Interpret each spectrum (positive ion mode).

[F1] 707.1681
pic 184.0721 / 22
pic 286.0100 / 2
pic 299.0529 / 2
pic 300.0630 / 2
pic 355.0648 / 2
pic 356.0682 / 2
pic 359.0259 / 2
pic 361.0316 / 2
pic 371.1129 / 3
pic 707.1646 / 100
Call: Likely siloxane background ion. A better scan would help confirm this. Confidence 0.93. Retention 8.6 min.

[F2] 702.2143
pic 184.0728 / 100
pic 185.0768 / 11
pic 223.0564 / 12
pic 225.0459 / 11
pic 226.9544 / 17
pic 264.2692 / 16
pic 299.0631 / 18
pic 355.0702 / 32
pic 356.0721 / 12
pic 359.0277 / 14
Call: Likely siloxane background ion. A better scan would help confirm this. Confidence 0.91. Retention 8.6 min.

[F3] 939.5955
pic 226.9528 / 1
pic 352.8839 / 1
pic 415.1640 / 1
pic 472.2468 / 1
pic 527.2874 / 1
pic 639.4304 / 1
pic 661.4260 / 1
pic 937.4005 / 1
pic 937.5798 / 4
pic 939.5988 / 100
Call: Tentative composition C49H89NaO13P+. A better scan would help confirm this. Retention 8.6 min.

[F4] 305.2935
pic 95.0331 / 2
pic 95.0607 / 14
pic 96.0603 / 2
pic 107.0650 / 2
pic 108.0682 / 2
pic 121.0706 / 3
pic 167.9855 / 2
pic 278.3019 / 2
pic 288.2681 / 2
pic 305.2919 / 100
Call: Composition C20H37N2+; not identified further. A better scan would help confirm this. Retention 8.7 min.

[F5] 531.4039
pic 104.9993 / 100 (C3H5O2S+)
pic 123.0064 / 6
pic 135.0049 / 8
pic 159.0134 / 5
pic 177.0242 / 5
pic 200.9528 / 17
pic 273.1877 / 10 (C15H29O2S+)
pic 345.2145 / 10
pic 529.4274 / 7
pic 529.5156 / 4
Call: Likely formula C30H58O5S ([M+H]+, ion C30H59O5S+). Confidence 0.80. Retention 8.9 min.
Candidates for C30H58O5S [M+H]+, with the chance of each: Didodecyl 3,3'-sulphinylbispropionate, CCCCCCCCCCCCOC(=O)CC[S+]([O-])CCC(=O)OCCCCCCCCCCCC, p=0.30; CCCCCCCCCCCCOC(=O)CCSCC(O)C(=O)OCCCCCCCCCCCC, p=0.05; none of these, p=0.65

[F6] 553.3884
pic 263.1961 / 6 (C15H28NaO2+)
pic 313.1786 / 100 (C15H30NaO3S+)
pic 314.1827 / 18
pic 315.1759 / 5
pic 553.3877 / 32 (C30H58NaO5S+ precursor)
Call: Likely formula C30H58O5S ([M+Na]+, ion C30H58NaO5S+). Confidence 0.71. Retention 8.9 min.
Candidates for C30H58O5S [M+Na]+, with the chance of each: Didodecyl 3,3'-sulphinylbispropionate, CCCCCCCCCCCCOC(=O)CC[S+]([O-])CCC(=O)OCCCCCCCCCCCC, p=0.37; none of these, p=0.63

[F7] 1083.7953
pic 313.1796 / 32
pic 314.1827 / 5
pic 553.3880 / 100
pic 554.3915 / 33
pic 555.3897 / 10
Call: Tentative composition C60H116NaO10S2+. Another ion of the same compound would help confirm this. Much of the strong signal is not assigned to this ion. Retention 8.9 min.

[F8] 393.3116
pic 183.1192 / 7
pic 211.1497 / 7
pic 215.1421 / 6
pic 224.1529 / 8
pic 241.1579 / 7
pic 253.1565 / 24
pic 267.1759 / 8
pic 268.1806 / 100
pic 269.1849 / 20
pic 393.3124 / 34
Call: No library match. Candidate ion formulas, none certain: C28H41O+ 0.53; C23H41N2O3+ 0.08. If C28H41O+: fragment formulas: 267.1759 C19H23O+, 253.1565 C18H21O+, 241.1579 C17H21O+, 215.1421 C15H19O+, 211.1497 C16H19+. Retention 9.0 min.

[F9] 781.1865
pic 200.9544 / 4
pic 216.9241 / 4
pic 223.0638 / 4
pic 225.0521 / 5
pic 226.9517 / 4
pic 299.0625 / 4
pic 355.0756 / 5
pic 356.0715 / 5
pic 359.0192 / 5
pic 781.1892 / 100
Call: Likely siloxane background ion. A better scan would help confirm this. Confidence 0.93. Retention 9.0 min.

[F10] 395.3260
pic 173.0957 / 10 (C12H13O+)
pic 183.1137 / 12
pic 197.1300 / 11 (C15H17+)
pic 211.1430 / 9
pic 214.1369 / 16
pic 227.1397 / 13
pic 228.1452 / 10
pic 241.1566 / 14 (C17H21O+)
pic 268.1817 / 22
pic 395.3282 / 100 (C28H43O+ precursor)
Call: Composition C28H43O+; not identified further. A better scan would help confirm this. Confidence 0.97. Retention 9.1 min.
Candidates for C28H42O [M+H]+, with the chance of each: CC(C)C(C)CCC(C)C1CCC2=C3C=CC4=CC(=O)CCC4(C)C3CCC21C, p=0.18; Cc1c2c(cc3c1CCC1(C)C3CCC1C(C)CCC(C)C(C)C)CCC(=O)C2, p=0.15; none of these, p=0.67

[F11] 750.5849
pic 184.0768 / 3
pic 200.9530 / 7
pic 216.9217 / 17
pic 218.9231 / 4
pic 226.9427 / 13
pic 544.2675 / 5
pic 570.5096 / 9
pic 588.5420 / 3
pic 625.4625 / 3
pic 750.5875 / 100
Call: Composition C42H81NNaO8+; not identified further. Another ion of the same compound would help confirm this. Retention 9.1 min.

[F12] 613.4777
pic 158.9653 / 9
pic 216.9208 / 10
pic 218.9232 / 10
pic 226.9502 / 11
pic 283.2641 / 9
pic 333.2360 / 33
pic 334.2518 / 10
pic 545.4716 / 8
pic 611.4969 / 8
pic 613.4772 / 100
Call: Tentative composition C39H65O5+. A better scan would help confirm this. Retention 9.2 min.

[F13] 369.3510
pic 95.0856 / 26 (C7H11+)
pic 109.0998 / 24 (C8H13+)
pic 135.1135 / 38
pic 147.1185 / 100
pic 149.1329 / 23 (C11H17+)
pic 161.1323 / 64 (C12H17+)
pic 175.1472 / 33 (C13H19+)
pic 201.1621 / 25 (C15H21+)
pic 215.1761 / 20
pic 369.3487 / 36 (C27H45+ precursor)
Call: Composition C27H45+; not identified further. Class: Steroids and steroid derivatives. Confidence 1.00. Retention 9.2 min.

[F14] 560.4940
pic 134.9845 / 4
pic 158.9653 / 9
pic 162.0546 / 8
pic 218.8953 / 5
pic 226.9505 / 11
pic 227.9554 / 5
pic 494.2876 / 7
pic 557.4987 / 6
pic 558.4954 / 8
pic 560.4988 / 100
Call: Likely inorganic or metal-containing ion. A better scan would help confirm this. Confidence 0.66. Retention 9.4 min.

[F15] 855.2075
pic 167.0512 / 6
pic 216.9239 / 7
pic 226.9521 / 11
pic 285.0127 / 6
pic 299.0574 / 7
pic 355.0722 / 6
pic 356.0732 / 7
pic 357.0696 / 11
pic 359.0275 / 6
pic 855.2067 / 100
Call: Tentative composition C42H40NaO18+. A better scan would help confirm this. Confidence 0.76. Retention 9.4 min.

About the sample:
Source given for the study: animalia
Mass spectrometer: maXis
Preparation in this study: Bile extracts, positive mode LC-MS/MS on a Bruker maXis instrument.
Method: positive mode LC-MS/MS, maXis
Material: bile
Dataset: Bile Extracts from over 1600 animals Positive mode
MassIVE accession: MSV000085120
